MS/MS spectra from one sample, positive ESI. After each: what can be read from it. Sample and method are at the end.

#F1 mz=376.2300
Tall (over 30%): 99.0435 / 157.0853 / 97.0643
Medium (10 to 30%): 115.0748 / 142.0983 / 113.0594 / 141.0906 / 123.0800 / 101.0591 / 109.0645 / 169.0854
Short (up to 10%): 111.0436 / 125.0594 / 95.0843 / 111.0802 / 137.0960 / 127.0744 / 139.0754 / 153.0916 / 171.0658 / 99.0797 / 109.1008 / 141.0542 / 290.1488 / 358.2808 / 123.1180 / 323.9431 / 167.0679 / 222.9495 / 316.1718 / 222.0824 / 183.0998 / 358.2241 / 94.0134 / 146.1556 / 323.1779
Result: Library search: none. Candidate ion formulas, none certain: C16H35NNaO7+ (91% of fragment height); C18H34NO7+ (91% of fragment height). The first would be C16H35NO7 as [M+Na]+. Assuming C16H35NNaO7+: fragment formulas: 169.0854 C9H13O3+, 157.0853 C8H13O3+, 141.0906 C8H13O2+, 141.0542 C7H9O3+, 139.0754 C8H11O2+, 137.0960 C9H13O+, 127.0744 C7H11O2+, 125.0594 C7H9O2+, 123.0800 C8H11O+, 115.0748 C6H11O2+, 113.0594 C6H9O2+, 111.0802 C7H11O+, 111.0436 C6H7O2+, 109.1008 C8H13+, 109.0645 C7H9O+, 101.0591 C5H9O2+, 99.0797 C6H11O+, 99.0435 C5H7O2+, 97.0643 C6H9O+, 95.0843 C7H11+. RT 3.7 min.

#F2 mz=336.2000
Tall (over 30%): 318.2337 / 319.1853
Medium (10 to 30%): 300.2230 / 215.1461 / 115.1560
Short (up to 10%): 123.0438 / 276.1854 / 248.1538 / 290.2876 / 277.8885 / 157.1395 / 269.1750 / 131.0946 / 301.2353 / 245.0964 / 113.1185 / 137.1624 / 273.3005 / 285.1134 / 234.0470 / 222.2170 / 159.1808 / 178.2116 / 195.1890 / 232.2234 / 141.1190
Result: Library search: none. No formula scored well. Mass differences fit HCl to 300.2230. Small ions: 123.0438 C7H7O2+. RT 3.7 min.

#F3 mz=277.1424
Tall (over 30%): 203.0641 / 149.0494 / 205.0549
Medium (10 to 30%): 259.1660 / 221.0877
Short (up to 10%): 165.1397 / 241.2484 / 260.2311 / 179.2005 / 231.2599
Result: Composition C16H21O4+; not identified further. A better scan would help confirm this. Much of the strong signal is not assigned to this ion. RT 3.9 min.

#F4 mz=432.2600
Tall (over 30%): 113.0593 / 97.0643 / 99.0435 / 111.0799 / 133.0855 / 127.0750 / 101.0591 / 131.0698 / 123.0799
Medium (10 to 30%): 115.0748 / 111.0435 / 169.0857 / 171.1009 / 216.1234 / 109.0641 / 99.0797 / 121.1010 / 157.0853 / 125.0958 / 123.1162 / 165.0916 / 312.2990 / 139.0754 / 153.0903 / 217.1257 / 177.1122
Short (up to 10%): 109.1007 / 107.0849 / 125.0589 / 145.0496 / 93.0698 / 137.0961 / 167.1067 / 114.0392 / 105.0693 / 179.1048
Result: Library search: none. No formula scored well. Small ions: 171.1009 C9H15O3+, 169.0857 C9H13O3+, 167.1067 C10H15O2+, 157.0853 C8H13O3+, 139.0754 C8H11O2+, 137.0961 C9H13O+, 133.0855 C6H13O3+, 131.0698 C6H11O3+, 127.0750 C7H11O2+, 125.0958 C8H13O+, 123.1162 C9H15+, 123.0799 C8H11O+, 121.1010 C9H13+, 115.0748 C6H11O2+, 113.0593 C6H9O2+, 111.0799 C7H11O+, 111.0435 C6H7O2+, 109.1007 C8H13+, 109.0641 C7H9O+, 107.0849 C8H11+, 105.0693 C8H9+, 101.0591 C5H9O2+, 99.0435 C5H7O2+, 97.0643 C6H9O+, 93.0698 C7H9+. RT 3.9 min.

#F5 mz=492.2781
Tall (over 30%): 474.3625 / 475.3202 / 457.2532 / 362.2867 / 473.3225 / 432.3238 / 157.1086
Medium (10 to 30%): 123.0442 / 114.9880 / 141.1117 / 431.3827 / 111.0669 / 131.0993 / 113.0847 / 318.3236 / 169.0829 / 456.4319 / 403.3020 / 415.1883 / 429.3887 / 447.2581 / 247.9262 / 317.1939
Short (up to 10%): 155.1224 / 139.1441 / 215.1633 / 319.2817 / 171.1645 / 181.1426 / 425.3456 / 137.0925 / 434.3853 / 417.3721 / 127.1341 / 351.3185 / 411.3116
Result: Composition C23H42NO10+; not identified further. A better scan would help confirm this. RT 3.9 min.

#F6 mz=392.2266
Tall (over 30%): 99.0436 [C5H7O2+] / 97.0641 [C6H9O+] / 113.0594 [C6H9O2+] / 115.0749 [C6H11O2+] / 101.0590 [C5H9O2+] / 111.0803 [C7H11O+] / 95.0853 [C7H11+] / 111.0433 [C6H7O2+]
Medium (10 to 30%): 141.0905 [C8H13O2+] / 157.0849 [C8H13O3+] / 374.2821 / 123.0804 [C8H11O+] / 131.0701 [C6H11O3+] / 139.0743 [C8H11O2+] / 127.0749 [C7H11O2+] / 107.0845 [C8H11+] / 95.0481 [C6H7O+] / 123.1161 [C9H15+] / 121.0999 [C9H13+] / 137.0961 [C9H13O+] / 235.2824 / 373.2801 / 155.1068 [C9H15O2+] / 356.2418 / 109.1009 [C8H13+] / 125.0594 [C7H9O2+] / 140.0418 / 104.8882 / 385.2519 / 318.7855 / 113.0979 / 339.8057
Result: Tentative composition C18H34NO8+. Confidence 0.64. RT 3.7 min.

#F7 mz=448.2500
Tall (over 30%): 97.0642 [C6H9O+] / 115.0750 [C6H11O2+] / 169.0853 [C9H13O3+] / 99.0435 [C5H7O2+] / 113.0593 [C6H9O2+] / 131.0699 [C6H11O3+] / 392.1004 / 101.0592 [C5H9O2+] / 109.0641 [C7H9O+]
Medium (10 to 30%): 123.0799 [C8H11O+] / 111.0801 [C7H11O+] / 272.2082 / 141.0900 [C8H13O2+] / 273.2115 / 125.0594 [C7H9O2+] / 157.0849 [C8H13O3+] / 111.0434 [C6H7O2+] / 137.0957 [C9H13O+] / 204.1218 [C9H18NO4+] / 127.0746 [C7H11O2+] / 147.0795 [C10H11O+] / 274.2137 / 271.2036 [C19H27O+] / 187.0963 [C9H15O4+]
Short (up to 10%): 143.0692 [C7H11O3+] / 109.1004 [C8H13+] / 318.1889 [C15H28NO6+] / 95.0846 [C7H11+] / 99.0808 [C6H11O+] / 139.0743 [C8H11O2+] / 165.0907 [C10H13O2+] / 278.0251 / 121.1007 [C9H13+] / 107.0843 [C8H11+] / 155.1069 [C9H15O2+] / 93.0693 [C7H9+]
Result: Tentative composition C21H38NO9+. Confidence 0.59. RT 3.8 min.

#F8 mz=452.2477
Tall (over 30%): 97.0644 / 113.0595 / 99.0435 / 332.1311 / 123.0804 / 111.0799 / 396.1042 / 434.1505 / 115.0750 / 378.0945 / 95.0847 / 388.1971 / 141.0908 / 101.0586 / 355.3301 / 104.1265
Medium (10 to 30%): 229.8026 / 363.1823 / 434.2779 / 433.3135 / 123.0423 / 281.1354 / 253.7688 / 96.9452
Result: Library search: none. No formula scored well. Small ions: 141.0908 C8H13O2+, 123.0804 C8H11O+, 115.0750 C6H11O2+, 113.0595 C6H9O2+, 111.0799 C7H11O+, 99.0435 C5H7O2+, 97.0644 C6H9O+, 95.0847 C7H11+. RT 3.6 min.

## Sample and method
Organism or sample type: Homo sapiens
MS platform: LTQ Velos ETD
Material: blood plasma
Method: LC-MS/MS lipidomics, positive mode
Dataset: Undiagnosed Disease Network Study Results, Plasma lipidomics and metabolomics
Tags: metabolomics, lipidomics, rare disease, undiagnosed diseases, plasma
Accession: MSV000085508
